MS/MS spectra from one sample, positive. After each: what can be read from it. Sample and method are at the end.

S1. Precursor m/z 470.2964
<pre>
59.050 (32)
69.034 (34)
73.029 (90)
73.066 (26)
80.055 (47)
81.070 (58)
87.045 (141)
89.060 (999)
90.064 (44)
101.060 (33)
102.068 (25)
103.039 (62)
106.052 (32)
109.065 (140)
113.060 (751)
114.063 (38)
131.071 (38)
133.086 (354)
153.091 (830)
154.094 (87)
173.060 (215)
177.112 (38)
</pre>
Small ions: 113.060 C6H9O2+, 109.065 C7H9O+, 103.039 C4H7O3+, 89.060 C4H9O2+, 87.045 C4H7O2+, 81.070 C6H9+, 73.029 C3H5O2+. Commonly read as 89.060 (polyethylene glycol unit), though other structures fit. RT 6.2 min.

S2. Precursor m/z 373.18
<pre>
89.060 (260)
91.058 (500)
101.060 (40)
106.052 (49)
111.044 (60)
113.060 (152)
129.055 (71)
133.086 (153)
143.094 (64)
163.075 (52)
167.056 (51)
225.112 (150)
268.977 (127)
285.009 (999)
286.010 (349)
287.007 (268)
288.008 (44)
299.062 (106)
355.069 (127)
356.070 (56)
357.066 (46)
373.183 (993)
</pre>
Small ions: 113.060 C6H9O2+, 111.044 C6H7O2+, 89.060 C4H9O2+. Commonly read as 89.060 (polyethylene glycol unit), though other structures fit. RT 6.4 min.

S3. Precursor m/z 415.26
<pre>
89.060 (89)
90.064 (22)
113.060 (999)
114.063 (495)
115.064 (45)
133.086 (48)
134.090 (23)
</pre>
Small ions: 113.060 C6H9O2+, 89.060 C4H9O2+. RT 6.5 min.

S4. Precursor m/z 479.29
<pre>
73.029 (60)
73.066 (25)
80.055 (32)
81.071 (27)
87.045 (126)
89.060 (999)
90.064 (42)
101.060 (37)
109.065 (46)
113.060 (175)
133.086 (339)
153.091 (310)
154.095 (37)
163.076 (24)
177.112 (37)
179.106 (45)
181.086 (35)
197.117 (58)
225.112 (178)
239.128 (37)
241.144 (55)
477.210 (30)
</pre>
Small ions: 113.060 C6H9O2+, 89.060 C4H9O2+, 87.045 C4H7O2+, 73.029 C3H5O2+. Commonly read as 89.060 (polyethylene glycol unit), though other structures fit. RT 6.3 min.

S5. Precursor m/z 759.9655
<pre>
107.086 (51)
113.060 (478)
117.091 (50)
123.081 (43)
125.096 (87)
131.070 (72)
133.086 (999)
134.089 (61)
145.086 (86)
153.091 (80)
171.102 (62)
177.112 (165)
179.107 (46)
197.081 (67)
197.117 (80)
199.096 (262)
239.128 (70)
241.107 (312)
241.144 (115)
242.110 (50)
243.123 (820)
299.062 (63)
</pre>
Small ions: 125.096 C8H13O+, 117.091 C6H13O2+, 113.060 C6H9O2+, 107.086 C8H11+. RT 6.2 min.

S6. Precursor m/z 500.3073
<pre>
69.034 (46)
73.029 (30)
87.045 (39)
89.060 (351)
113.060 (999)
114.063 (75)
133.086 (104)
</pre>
Small ions: 113.060 C6H9O2+, 89.060 C4H9O2+. Commonly read as 89.060 (polyethylene glycol unit), though other structures fit. RT 6.2 min.

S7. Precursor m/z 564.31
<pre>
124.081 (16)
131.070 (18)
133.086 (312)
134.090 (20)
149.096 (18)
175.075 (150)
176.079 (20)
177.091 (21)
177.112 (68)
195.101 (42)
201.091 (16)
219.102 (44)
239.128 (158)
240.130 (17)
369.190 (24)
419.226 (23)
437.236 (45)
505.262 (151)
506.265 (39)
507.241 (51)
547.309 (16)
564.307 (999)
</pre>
No annotation. RT 6.4 min.

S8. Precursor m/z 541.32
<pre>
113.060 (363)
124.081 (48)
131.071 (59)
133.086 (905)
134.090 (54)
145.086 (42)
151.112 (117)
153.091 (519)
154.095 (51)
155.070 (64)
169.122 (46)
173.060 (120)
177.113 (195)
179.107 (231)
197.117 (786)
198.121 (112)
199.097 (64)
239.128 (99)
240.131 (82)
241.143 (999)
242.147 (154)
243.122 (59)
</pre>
Small ions: 131.071 C6H11O3+, 113.060 C6H9O2+. RT 6.3 min.

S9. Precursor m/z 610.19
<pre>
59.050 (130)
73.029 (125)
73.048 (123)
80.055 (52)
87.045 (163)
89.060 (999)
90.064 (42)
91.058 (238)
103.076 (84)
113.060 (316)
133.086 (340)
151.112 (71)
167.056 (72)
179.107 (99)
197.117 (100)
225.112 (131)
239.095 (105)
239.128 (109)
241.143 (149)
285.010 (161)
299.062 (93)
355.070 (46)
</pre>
Small ions: 113.060 C6H9O2+, 103.076 C5H11O2+, 89.060 C4H9O2+, 87.045 C4H7O2+, 73.029 C3H5O2+, 59.050 C3H7O+. Commonly read as 89.060 (polyethylene glycol unit), though other structures fit. RT 6.4 min.

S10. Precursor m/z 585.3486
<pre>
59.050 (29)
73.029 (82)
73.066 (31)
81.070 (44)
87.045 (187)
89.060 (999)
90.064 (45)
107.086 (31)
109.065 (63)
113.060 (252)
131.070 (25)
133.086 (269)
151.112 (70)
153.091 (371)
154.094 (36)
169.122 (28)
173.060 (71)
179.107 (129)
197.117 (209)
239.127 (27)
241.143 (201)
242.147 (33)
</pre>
Small ions: 113.060 C6H9O2+, 109.065 C7H9O+, 89.060 C4H9O2+, 87.045 C4H7O2+, 73.029 C3H5O2+. Commonly read as 89.060 (polyethylene glycol unit), though other structures fit. RT 6.4 min.

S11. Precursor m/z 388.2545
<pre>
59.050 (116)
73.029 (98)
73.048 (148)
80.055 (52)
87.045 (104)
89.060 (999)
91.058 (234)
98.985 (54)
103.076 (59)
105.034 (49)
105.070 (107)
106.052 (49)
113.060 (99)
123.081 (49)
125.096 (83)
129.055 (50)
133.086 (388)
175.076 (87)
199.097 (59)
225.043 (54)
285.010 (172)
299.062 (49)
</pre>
Small ions: 125.096 C8H13O+, 113.060 C6H9O2+, 105.070 C8H9+, 103.076 C5H11O2+, 89.060 C4H9O2+, 87.045 C4H7O2+, 73.029 C3H5O2+, 59.050 C3H7O+. Commonly read as 89.060 (polyethylene glycol unit), though other structures fit. RT 6.2 min.

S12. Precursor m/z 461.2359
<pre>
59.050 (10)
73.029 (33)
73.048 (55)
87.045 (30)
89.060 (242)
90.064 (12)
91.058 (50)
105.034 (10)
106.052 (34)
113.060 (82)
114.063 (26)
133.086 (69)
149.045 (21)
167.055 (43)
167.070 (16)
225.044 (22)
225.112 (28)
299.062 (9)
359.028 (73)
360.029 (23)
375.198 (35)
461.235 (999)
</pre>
Small ions: 149.045 C5H9O5+, 113.060 C6H9O2+, 89.060 C4H9O2+, 87.045 C4H7O2+, 73.029 C3H5O2+. Commonly read as 89.060 (polyethylene glycol unit), though other structures fit. RT 6.3 min.

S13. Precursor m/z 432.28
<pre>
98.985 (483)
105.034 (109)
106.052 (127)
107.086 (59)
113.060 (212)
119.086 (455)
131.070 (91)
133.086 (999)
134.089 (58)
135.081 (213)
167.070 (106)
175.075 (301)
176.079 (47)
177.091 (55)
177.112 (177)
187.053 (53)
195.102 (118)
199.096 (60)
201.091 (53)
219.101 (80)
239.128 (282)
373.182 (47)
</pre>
Small ions: 119.086 C9H11+, 113.060 C6H9O2+, 107.086 C8H11+. RT 6.3 min.

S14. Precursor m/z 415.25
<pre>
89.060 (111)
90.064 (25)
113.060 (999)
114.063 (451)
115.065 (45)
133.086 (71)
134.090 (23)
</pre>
Small ions: 113.060 C6H9O2+, 89.060 C4H9O2+. RT 6.3 min.

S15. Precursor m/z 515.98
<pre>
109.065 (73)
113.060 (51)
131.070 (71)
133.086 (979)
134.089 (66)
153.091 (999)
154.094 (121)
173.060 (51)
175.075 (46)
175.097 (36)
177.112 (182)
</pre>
Small ions: 113.060 C6H9O2+, 109.065 C7H9O+. RT 6.3 min.

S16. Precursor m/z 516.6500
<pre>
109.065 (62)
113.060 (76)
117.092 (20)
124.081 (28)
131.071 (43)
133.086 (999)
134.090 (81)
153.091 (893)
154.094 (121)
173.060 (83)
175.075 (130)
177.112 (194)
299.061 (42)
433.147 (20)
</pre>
Small ions: 113.060 C6H9O2+, 109.065 C7H9O+. RT 6.3 min.

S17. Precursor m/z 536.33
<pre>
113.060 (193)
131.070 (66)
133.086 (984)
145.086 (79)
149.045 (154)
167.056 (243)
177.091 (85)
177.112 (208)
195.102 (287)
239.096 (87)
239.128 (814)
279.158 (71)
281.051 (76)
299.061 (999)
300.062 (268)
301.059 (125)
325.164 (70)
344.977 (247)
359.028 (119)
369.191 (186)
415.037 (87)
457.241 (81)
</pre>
Likely siloxane background ion. Estimated probability 0.95. RT 6.3 min.

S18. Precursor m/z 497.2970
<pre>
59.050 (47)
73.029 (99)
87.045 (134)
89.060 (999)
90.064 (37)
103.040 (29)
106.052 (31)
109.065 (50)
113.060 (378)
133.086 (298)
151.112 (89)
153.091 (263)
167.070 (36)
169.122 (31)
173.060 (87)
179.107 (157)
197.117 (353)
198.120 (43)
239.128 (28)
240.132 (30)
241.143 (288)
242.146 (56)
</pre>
Small ions: 113.060 C6H9O2+, 109.065 C7H9O+, 89.060 C4H9O2+, 87.045 C4H7O2+, 73.029 C3H5O2+. Commonly read as 89.060 (polyethylene glycol unit), though other structures fit. RT 6.3 min.

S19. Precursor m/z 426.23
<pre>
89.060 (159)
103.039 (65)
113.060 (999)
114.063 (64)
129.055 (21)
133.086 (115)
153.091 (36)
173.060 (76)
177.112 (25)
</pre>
Small ions: 113.060 C6H9O2+, 103.039 C4H7O3+, 89.060 C4H9O2+. Commonly read as 89.060 (polyethylene glycol unit), though other structures fit. RT 6.3 min.

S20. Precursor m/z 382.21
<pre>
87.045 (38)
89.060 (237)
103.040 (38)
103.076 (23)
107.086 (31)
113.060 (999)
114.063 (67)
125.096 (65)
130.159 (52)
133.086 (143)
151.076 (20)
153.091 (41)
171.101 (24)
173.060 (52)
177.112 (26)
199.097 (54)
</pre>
Small ions: 130.159 C8H20N+, 125.096 C8H13O+, 113.060 C6H9O2+, 89.060 C4H9O2+. Commonly read as 89.060 (polyethylene glycol unit), though other structures fit. RT 6.2 min.

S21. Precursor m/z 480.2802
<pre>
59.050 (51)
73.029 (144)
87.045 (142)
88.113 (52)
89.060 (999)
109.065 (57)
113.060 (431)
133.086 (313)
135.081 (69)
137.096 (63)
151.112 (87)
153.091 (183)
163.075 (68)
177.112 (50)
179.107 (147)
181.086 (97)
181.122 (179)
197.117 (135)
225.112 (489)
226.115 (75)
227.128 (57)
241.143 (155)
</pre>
Small ions: 113.060 C6H9O2+, 109.065 C7H9O+, 89.060 C4H9O2+, 88.113 C5H14N+, 87.045 C4H7O2+, 73.029 C3H5O2+, 59.050 C3H7O+. Commonly read as 89.060 (polyethylene glycol unit), though other structures fit. RT 6.4 min.

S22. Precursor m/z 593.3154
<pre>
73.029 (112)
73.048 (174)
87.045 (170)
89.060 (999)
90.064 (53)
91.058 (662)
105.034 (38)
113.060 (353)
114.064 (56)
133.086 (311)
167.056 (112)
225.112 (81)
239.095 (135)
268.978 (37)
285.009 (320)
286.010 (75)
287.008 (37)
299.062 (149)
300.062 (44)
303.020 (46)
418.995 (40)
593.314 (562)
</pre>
Small ions: 113.060 C6H9O2+, 89.060 C4H9O2+, 87.045 C4H7O2+, 73.029 C3H5O2+. Commonly read as 89.060 (polyethylene glycol unit), though other structures fit. RT 6.3 min.

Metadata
Organism or sample type: Theonella swinhoei
MS platform: Q Exactive
Study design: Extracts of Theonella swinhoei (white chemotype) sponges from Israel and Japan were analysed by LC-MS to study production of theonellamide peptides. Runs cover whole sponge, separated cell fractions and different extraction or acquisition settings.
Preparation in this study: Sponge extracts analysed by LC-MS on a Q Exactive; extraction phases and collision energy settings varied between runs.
Title: Theonella swinhoei (white chemotype)
MassIVE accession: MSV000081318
